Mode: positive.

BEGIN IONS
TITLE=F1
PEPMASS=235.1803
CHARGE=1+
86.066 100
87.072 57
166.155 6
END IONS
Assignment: Ion formula probably C14H23N2O+. This scan alone may not settle the call. Much of the strong signal is not assigned to this ion. It comes off at 103 s. CE 35.

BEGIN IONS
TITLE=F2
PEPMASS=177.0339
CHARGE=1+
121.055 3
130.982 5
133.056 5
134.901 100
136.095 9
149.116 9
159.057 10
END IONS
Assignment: Likely inorganic or metal-containing ion. This scan alone may not settle the call. Estimated probability 0.78. It comes off at 106 s. CE 35.

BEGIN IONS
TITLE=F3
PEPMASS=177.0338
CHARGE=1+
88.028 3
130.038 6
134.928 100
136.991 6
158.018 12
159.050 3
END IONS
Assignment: Likely inorganic or metal-containing ion. This scan alone may not settle the call. Estimated probability 0.78. It comes off at 102 s. CE 35.

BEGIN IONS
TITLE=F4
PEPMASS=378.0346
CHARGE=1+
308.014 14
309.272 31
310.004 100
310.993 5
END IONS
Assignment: Likely inorganic or metal-containing ion. This scan alone may not settle the call. Estimated probability 0.78. It comes off at 109 s. CE 35.

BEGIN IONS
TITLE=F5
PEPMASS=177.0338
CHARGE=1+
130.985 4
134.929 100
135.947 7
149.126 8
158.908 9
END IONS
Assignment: Likely inorganic or metal-containing ion. This scan alone may not settle the call. Estimated probability 0.78. It comes off at 101 s. CE 35.

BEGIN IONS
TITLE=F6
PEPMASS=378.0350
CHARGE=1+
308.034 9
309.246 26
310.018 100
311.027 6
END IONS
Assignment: Likely inorganic or metal-containing ion. This scan alone may not settle the call. Estimated probability 0.78. It comes off at 106 s. CE 35.

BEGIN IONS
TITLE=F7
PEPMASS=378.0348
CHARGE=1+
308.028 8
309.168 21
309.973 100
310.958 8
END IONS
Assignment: Likely inorganic or metal-containing ion. Estimated probability 0.80. It comes off at 100 s. CE 35.

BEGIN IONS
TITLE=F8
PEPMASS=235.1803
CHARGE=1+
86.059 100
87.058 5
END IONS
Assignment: Ion formula probably C14H23N2O+. This scan alone may not settle the call. Estimated probability 0.86. It comes off at 104 s. CE 35.
Assigned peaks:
- 86.059 C4H8NO+

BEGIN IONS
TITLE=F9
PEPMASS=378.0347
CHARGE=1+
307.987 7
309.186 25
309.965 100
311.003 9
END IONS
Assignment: Likely inorganic or metal-containing ion. This scan alone may not settle the call. Estimated probability 0.78. It comes off at 107 s. CE 35.

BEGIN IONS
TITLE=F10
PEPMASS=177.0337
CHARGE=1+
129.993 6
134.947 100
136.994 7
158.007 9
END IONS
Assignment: Likely inorganic or metal-containing ion. This scan alone may not settle the call. Estimated probability 0.78. It comes off at 110 s. CE 35.

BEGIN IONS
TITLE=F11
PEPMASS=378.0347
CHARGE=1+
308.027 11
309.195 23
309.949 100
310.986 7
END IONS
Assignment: Likely inorganic or metal-containing ion. This scan alone may not settle the call. Estimated probability 0.78. It comes off at 102 s. CE 35.

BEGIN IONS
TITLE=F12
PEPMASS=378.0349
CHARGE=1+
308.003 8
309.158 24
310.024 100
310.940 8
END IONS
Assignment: Likely inorganic or metal-containing ion. This scan alone may not settle the call. Estimated probability 0.78. It comes off at 111 s. CE 35.

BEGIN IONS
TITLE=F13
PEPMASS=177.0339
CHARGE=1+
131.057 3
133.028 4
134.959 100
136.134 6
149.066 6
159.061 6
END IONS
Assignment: Likely inorganic or metal-containing ion. This scan alone may not settle the call. Estimated probability 0.78. It comes off at 99 s. CE 35.

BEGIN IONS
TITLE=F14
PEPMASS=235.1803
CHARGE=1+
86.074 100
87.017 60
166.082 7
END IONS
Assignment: Ion formula probably C14H23N2O+. This scan alone may not settle the call. Estimated probability 0.86. It comes off at 108 s. CE 35.

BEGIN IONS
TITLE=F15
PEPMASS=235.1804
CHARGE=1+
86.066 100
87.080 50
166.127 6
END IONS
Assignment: Ion formula probably C14H23N2O+. This scan alone may not settle the call. Much of the strong signal is not assigned to this ion. It comes off at 97 s. CE 35.

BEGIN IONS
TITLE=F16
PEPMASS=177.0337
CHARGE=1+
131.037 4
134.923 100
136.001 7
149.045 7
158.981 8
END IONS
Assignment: Likely inorganic or metal-containing ion. Estimated probability 0.80. It comes off at 104 s. CE 35.

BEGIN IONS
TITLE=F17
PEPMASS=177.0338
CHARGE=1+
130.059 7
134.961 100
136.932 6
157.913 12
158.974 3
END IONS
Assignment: Likely inorganic or metal-containing ion. This scan alone may not settle the call. Estimated probability 0.78. It comes off at 108 s. CE 35.

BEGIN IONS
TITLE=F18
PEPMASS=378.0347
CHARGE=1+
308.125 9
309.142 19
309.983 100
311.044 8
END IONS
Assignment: Likely inorganic or metal-containing ion. This scan alone may not settle the call. Estimated probability 0.78. It comes off at 104 s. CE 35.

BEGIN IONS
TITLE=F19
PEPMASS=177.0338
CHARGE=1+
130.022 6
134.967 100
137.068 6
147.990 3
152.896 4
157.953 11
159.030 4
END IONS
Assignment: Likely inorganic or metal-containing ion. This scan alone may not settle the call. Estimated probability 0.78. It comes off at 96 s. CE 35.

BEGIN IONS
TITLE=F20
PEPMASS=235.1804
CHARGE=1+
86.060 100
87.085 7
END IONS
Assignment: Ion formula probably C14H23N2O+. Estimated probability 0.57. It comes off at 99 s. CE 35.
Assigned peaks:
- 86.060 C4H8NO+

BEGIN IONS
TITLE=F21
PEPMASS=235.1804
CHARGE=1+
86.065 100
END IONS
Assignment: Ion formula probably C14H23N2O+. This scan alone may not settle the call. Much of the strong signal is not assigned to this ion. It comes off at 100 s. CE 35.

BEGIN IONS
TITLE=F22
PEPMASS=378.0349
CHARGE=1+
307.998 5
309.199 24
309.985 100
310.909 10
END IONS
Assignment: Likely inorganic or metal-containing ion. Estimated probability 0.65. It comes off at 98 s. CE 35.

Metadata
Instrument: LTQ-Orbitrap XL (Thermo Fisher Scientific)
Sample metadata: a blank or control run
Study: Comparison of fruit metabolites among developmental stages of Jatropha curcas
